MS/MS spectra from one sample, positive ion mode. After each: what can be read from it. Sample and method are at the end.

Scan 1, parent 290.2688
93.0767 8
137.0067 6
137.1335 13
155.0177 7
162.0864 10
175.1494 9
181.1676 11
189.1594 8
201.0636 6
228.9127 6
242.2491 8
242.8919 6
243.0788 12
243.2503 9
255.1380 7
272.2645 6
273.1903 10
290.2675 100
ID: Composition C16H36NO3+; not identified further. This scan alone may not settle the call. RT = 4.9 min

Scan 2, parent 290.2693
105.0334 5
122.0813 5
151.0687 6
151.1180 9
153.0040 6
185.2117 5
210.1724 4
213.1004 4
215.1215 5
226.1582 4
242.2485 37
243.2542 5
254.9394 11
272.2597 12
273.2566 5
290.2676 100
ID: Ion formula probably C16H36NO3+. RT = 4.9 min

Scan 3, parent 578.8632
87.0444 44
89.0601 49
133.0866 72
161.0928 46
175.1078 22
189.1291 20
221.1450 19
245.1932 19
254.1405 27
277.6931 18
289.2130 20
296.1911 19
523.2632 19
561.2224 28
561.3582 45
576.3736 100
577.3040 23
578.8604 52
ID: By mass alone: 133.0866 C6H13O3+, 89.0601 C4H9O2+, 87.0444 C4H7O2+. No confident formula. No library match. RT = 5.0 min

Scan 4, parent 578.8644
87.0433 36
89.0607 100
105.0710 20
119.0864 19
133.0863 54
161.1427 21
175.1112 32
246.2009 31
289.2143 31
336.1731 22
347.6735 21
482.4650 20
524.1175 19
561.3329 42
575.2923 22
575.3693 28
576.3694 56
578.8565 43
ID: By mass alone: 133.0863 C6H13O3+, 87.0433 C4H7O2+. No confident formula. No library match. RT = 5.0 min

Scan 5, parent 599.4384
89.0590 12 C4H9O2+
90.0656 14
99.0801 22 C6H11O+
117.0908 100 C6H13O2+
118.0955 16
133.0848 18 C6H13O3+
155.0105 12
175.1317 74 C9H19O3+
221.1411 12
233.1791 53
291.2170 25 C15H31O5+
299.1797 24
407.2975 13 C21H43O7+
541.8102 18
580.8968 16
583.8624 13
597.3391 13
599.4368 37 C30H63O11+ (precursor)
ID: [M+H]+ of C30H62O11; best candidate, uncertain: PPG (10), CC(O)COC(C)COC(C)COC(C)COC(C)COC(C)COC(C)COC(C)COC(C)COC(C)CO. Class: Organooxygen compounds. Estimated probability 0.52. RT = 5.0 min.
Possible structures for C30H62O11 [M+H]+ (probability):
- PPG (10), CC(O)COC(C)COC(C)COC(C)COC(C)COC(C)COC(C)COC(C)COC(C)COC(C)CO, p=0.52
- CC(O)COC(C)COC(C)COC(C)COC(C)COCC(C)OCC(C)OCC(C)OCC(C)OCC(C)O, p=0.19
- something else, p=0.29

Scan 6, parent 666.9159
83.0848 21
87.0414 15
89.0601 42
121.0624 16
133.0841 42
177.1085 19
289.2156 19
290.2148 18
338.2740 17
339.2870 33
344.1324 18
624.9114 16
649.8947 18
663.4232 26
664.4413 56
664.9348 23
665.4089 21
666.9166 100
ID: By mass alone: 89.0601 C4H9O2+, 83.0848 C6H11+. No confident formula. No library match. RT = 5.0 min

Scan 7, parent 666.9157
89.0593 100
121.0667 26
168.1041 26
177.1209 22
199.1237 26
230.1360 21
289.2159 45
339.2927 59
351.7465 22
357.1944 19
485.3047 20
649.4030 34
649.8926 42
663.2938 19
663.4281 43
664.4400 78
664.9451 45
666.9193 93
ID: By mass alone: 89.0593 C4H9O2+. No confident formula. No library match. RT = 5.0 min

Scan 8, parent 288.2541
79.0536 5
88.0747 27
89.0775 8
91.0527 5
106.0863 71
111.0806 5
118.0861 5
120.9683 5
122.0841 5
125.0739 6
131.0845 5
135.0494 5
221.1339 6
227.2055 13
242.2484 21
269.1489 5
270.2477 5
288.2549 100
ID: Losses from the precursor: CH2O2 to 242.2484. Formula candidates: C16H34NO3+ (47% of fragment height). If right, neutral C16H33NO3, [M+H]+. Assuming C16H34NO3+: peaks explained: 242.2484 C15H32NO+, 131.0845 C10H11+, 118.0861 C5H12NO2+, 111.0806 C7H11O+, 106.0863 C4H12NO2+, 88.0747 C4H10NO+, 79.0536 C6H7+. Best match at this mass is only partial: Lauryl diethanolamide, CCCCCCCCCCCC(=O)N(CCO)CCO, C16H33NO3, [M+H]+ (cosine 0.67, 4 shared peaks). RT = 5.2 min

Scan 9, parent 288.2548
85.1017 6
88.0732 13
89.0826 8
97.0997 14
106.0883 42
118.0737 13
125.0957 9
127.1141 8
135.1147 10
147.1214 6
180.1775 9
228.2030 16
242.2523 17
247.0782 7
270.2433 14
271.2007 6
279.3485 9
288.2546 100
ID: Ion formula probably C16H34NO3+. RT = 5.2 min

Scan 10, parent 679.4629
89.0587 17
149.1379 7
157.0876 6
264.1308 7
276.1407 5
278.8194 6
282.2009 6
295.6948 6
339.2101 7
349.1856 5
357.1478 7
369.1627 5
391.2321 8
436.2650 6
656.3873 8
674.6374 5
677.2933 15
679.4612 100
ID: Ion formula probably C33H68NaO12+. Another ion of the same compound would help confirm this. RT = 5.2 min

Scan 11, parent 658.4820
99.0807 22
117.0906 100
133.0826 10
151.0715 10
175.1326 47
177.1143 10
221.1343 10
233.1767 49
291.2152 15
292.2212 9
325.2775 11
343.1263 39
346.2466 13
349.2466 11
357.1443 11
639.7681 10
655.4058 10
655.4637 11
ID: By mass alone: 99.0807 C6H11O+. Formula candidates: C35H68N3O6S+ (81% of fragment height). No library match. RT = 5.2 min

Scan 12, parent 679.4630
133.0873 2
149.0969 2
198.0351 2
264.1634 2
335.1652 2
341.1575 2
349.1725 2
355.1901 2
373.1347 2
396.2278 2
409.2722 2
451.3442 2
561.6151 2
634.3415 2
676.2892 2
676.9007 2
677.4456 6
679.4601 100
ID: Ion formula probably C33H68NaO12+. Another ion of the same compound would help confirm this. RT = 5.3 min

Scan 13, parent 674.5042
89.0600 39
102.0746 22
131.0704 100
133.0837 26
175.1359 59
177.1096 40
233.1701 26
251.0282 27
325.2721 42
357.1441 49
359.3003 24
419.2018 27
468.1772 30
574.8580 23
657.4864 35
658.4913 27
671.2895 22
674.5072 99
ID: Ion formula probably C33H72NO12+. This scan alone may not settle the call. RT = 5.3 min

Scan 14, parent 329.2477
81.0692 7 C6H9+
95.0871 15
107.0830 7
121.0648 100 C8H9O+
121.1000 9 C9H13+
135.0786 5
135.1166 11 C10H15+
147.0815 11
173.0959 9 C12H13O+
177.1649 32
189.1631 5 C14H21+
203.1752 7
215.1430 6 C15H19O+
269.1887 8 C19H25O+
299.2366 5 C21H31O+
311.2351 51 C22H31O+
312.2462 6
329.2472 25 C22H33O2+ (precursor)
ID: C22H33O2+; most likely C22H32O2 as [M+H]+. No structure assigned. Class: Steroids and steroid derivatives. Estimated probability 0.86. RT = 5.3 min.
Possible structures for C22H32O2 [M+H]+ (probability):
- CC(CO)C1CCC2C3CCC4=CC(=O)C=CC4(C)C3CCC12C, p=0.18
- CCCC1(O)CCC2C3CCc4cc(OC)ccc4C3CCC21C, p=0.10
- CCC1(C)CC(O)C2(C)CCC3c4ccc(OC)cc4CCC3C12, p=0.03
- something else, p=0.69

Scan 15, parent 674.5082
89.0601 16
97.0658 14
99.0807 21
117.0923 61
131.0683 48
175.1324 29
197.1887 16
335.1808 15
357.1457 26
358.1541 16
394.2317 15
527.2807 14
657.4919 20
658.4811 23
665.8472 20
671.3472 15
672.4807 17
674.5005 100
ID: Composition C33H72NO12+; not identified further. This scan alone may not settle the call. RT = 5.3 min

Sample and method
Organism or sample type: Homo sapiens
Instrument: maXis
Study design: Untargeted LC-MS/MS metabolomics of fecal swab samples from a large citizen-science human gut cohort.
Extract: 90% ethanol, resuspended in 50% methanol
Material: feces
Clinical group: healthy
Title: AmericanGut3K dataset
